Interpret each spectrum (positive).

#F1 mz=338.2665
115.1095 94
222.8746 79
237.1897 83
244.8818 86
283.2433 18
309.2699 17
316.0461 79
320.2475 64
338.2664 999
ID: Best ion formula, uncertain: C20H36NO3+. This scan alone may not settle the call. Observed at 6.0 min.

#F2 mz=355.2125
89.0587 165 C4H9O2+
95.0830 106
107.0701 999 C4H11O3+
108.0737 105
142.9953 170
167.0689 142 C9H11O3+ loss of C7H24O3S
187.0281 212 C4H11O6S+ loss of C12H24
205.0427 111
215.9061 111
227.2020 109 C14H27O2+ loss of C2H8O4S
237.0656 250
254.0996 107
275.2586 282 C16H35O3+ loss of SO3
292.0565 108
292.8886 114
303.0641 98
333.2419 108
353.2210 188
ID: Tentatively 2-(2-dodecoxyethoxy)ethyl hydrogen sulfate, CCCCCCCCCCCCOCCOCCOS(=O)(=O)O or a related isomer (C16H34O6S, [M+H]+). Class: Organic sulfuric acids and derivatives. This scan alone may not settle the call. Observed at 6.0 min.
Structure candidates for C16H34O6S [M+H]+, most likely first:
- 0.68 2-(2-dodecoxyethoxy)ethyl hydrogen sulfate, CCCCCCCCCCCCOCCOCCOS(=O)(=O)O
- 0.32 other

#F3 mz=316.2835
106.0866 265 C4H12NO2+
107.0894 26
254.2471 999 C16H32NO+ loss of C2H6O2
255.2504 175
297.9085 28
316.2842 663 C18H38NO3+ (precursor)
ID: [M+H]+ of C18H37NO3; probably N-[2-(2-hydroxyethoxy)ethyl]tetradecanamide, CCCCCCCCCCCCCC(=O)NCCOCCO or a near isomer. Class: Fatty Acyls. Observed at 6.1 min.
Structure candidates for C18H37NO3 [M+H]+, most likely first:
- 0.79 N-[2-(2-hydroxyethoxy)ethyl]tetradecanamide, CCCCCCCCCCCCCC(=O)NCCOCCO
- 0.21 other

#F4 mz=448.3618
238.1649 42 C10H24NO5+
254.2474 999 C16H32NO+ loss of C8H18O5
255.2491 179
448.3607 342 C24H50NO6+ (precursor)
ID: Best ion formula, uncertain: C24H50NO6+. This ion alone may not settle the call. Observed at 6.1 min.

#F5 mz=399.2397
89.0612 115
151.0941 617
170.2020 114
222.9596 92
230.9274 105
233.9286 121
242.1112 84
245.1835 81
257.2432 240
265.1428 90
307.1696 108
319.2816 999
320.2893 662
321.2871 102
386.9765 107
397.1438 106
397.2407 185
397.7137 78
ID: Composition C18H39O7S+; not identified further. This scan alone may not settle the call. Much of the strong signal is not assigned to this ion. Observed at 6.2 min.

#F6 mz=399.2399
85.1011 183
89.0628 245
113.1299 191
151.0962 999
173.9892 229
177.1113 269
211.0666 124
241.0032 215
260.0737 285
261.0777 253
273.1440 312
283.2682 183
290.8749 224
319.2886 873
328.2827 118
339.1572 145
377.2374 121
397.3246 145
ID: Best ion formula, uncertain: C18H39O7S+. This scan alone may not settle the call. Much of the strong signal is not assigned to this ion. Observed at 6.2 min.

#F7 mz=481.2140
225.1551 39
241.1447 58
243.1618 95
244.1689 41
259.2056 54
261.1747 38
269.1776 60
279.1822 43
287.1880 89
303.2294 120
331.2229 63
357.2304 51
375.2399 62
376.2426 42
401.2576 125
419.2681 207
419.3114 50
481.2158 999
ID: Mass differences fit SO3 to 401.2576. Observed at 6.2 min.

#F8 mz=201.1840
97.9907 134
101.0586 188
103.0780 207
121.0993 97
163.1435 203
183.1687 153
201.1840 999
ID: Best ion formula, uncertain: C12H25O2+. Observed at 6.3 min.

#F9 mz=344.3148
88.0781 77
106.0864 555 C4H12NO2+
107.0904 82
131.9993 30
150.0296 29
163.0353 21
163.1467 18
191.0592 20
229.0378 25
236.1039 19
255.2128 17
283.2635 125 C18H35O2+ loss of C2H7NO
327.1984 30
333.1255 19
342.2690 34
342.2968 50
342.4056 18
344.3148 999 C20H42NO3+ (precursor)
ID: Best ion formula, uncertain: C20H42NO3+. This scan alone may not settle the call. Observed at 6.6 min.
Structure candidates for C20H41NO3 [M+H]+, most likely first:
- 0.14 N-[2-(2-hydroxyethoxy)ethyl]hexadecanamide, CCCCCCCCCCCCCCCC(=O)NCCOCCO
- 0.86 other

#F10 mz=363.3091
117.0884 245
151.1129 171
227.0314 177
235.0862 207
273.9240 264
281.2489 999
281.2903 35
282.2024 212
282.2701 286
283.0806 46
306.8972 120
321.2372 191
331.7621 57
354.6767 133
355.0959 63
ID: Composition C20H43O5+; not identified further. This scan alone may not settle the call. Much of the strong signal is not assigned to this ion. Observed at 6.7 min.

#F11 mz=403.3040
97.1056 173
101.0565 179
111.0439 461 C6H7O2+
127.1468 169 C9H19+
129.0554 649 C6H9O3+
131.0546 213
147.0641 153 C6H11O4+
221.2281 173 C16H29+ loss of C6H14O6
270.2335 300
271.2501 183
283.2610 153 C18H35O2+ loss of C4H8O4
325.2802 443
351.1321 151
385.2986 999 C22H41O5+ loss of H2O
386.3051 159
401.2208 316
401.3819 177
403.3056 149 C22H43O6+ (precursor)
ID: Best ion formula, uncertain: C22H43O6+. Class: Fatty Acyls. Observed at 6.9 min.
Structure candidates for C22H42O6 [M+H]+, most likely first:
- 0.31 Span 40, CCCCCCCCCCCCCCCC(=O)OCC(O)C1OCC(O)C1O
- 0.69 other

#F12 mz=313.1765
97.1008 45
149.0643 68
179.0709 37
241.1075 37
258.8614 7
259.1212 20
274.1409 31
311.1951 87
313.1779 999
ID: Composition C18H26NaO3+; not identified further. This ion alone may not settle the call. Observed at 7.2 min.

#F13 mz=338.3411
107.0834 21
109.1034 39
114.0899 20 C6H12NO+
121.1022 21 C9H13+
123.1191 16
128.1080 18 C7H14NO+
135.1167 36 C10H15+
142.1223 28 C8H16NO+ loss of C14H28
156.1401 37 C9H18NO+ loss of C13H26
165.1638 26 C12H21+ loss of C10H23NO
170.1504 17
198.1801 22
212.2028 22 C13H26NO+ loss of C9H18
268.2586 18
303.3041 56 C22H39+ loss of H2O + NH3
321.3132 105 C22H41O+ loss of NH3
322.3287 26
338.3423 999 C22H44NO+ (precursor)
ID: Tentatively the lipid FA 22:1 amide (C22H43NO, [M+H]+). Observed at 8.4 min.

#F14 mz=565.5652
141.1683 31
146.0673 32
281.2900 77
282.2785 526 C18H36NO+
283.2826 133
299.3059 49 C18H39N2O+
309.3252 84 C20H41N2+
310.3086 456 C20H40NO+
311.3162 41
327.3347 182 C20H43N2O+
328.2054 30
328.3325 28
353.3547 32 C22H45N2O+
556.4027 29
563.3976 29
563.4514 27
563.4824 37
565.5676 999 C36H73N2O2+ (precursor)
ID: [M+H]+ of C36H72N2O2; probably N-[2-(hexadecanoylamino)ethyl]octadecanamide, CCCCCCCCCCCCCCCCCC(=O)NCCNC(=O)CCCCCCCCCCCCCCC or a near isomer. Observed at 8.7 min.
Structure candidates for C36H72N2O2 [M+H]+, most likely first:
- 0.71 N-[2-(hexadecanoylamino)ethyl]octadecanamide, CCCCCCCCCCCCCCCCCC(=O)NCCNC(=O)CCCCCCCCCCCCCCC
- 0.29 other

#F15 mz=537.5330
117.9600 47
149.1271 41 C6H17N2O2+
190.9056 28
254.2495 57 C16H32NO+
281.2958 111 C18H37N2+
282.2795 999 C18H36NO+
283.2826 171
299.3021 164
300.3087 85
310.9423 32
357.2032 28
360.9254 39
400.8001 29
420.7828 31
449.7710 32
472.9809 36
519.5024 40
537.5380 552 C34H69N2O2+ (precursor)
ID: Tentatively N-[2-(hexadecanoylamino)ethyl]hexadecanamide, CCCCCCCCCCCCCCCC(=O)NCCNC(=O)CCCCCCCCCCCCCCC or a related isomer (C34H68N2O2, [M+H]+). This scan alone may not settle the call. Observed at 8.9 min.
Structure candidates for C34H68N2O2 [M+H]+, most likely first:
- 0.70 N-[2-(hexadecanoylamino)ethyl]hexadecanamide, CCCCCCCCCCCCCCCC(=O)NCCNC(=O)CCCCCCCCCCCCCCC
- 0.30 other

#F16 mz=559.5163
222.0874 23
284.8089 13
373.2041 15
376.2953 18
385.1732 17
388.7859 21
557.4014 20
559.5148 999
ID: Composition C34H68N2NaO2+; not identified further. This ion alone may not settle the call. Observed at 8.9 min.

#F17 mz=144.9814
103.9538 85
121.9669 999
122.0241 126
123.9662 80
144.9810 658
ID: Reads as inorganic or metal-containing ion. Observed at 9.2 min.

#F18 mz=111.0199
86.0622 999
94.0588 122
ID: Best ion formula, uncertain: C2H8O3P+. This scan alone may not settle the call. Observed at 9.2 min.

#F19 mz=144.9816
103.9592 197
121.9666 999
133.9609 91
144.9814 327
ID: Best ion formula, uncertain: C2H7ClO3P+. Much of the strong signal is not assigned to this ion. Observed at 9.2 min.

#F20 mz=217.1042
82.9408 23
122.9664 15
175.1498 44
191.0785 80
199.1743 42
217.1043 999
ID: Reads as inorganic or metal-containing ion. This scan alone may not settle the call. Observed at 9.3 min.

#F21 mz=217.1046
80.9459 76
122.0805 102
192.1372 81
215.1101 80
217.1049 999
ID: Reads as inorganic or metal-containing ion. This scan alone may not settle the call. Observed at 9.3 min.

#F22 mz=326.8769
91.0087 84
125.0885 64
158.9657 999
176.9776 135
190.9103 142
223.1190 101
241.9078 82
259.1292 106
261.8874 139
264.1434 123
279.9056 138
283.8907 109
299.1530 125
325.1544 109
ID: Reads as inorganic or metal-containing ion. This scan alone may not settle the call. Observed at 9.3 min.

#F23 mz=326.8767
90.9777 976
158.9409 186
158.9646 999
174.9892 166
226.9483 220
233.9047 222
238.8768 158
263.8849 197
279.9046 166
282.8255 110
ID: Reads as inorganic or metal-containing ion. This scan alone may not settle the call. Observed at 9.4 min.

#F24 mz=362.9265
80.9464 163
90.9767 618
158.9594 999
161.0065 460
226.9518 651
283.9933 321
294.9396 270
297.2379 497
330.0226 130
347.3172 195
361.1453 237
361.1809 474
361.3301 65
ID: Reads as inorganic or metal-containing ion. This scan alone may not settle the call. Observed at 9.7 min.

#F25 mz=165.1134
124.0865 999 C6H10N3+ loss of C2H3N
125.0708 601
165.1127 961 C8H13N4+ (precursor)
ID: Best ion formula, uncertain: C8H13N4+. This scan alone may not settle the call. Observed at 9.7 min.

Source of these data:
Organism or sample type: Homo sapiens
Mass spectrometer: maXis
Sample metadata: clinical group: healthy; material: facial skin swab; extract: ethanol-water 1:1; method: C18 reverse phase, ESI positive, maXis
Dataset: Shiseido skin samples
Tags: skin, beauty products
MassIVE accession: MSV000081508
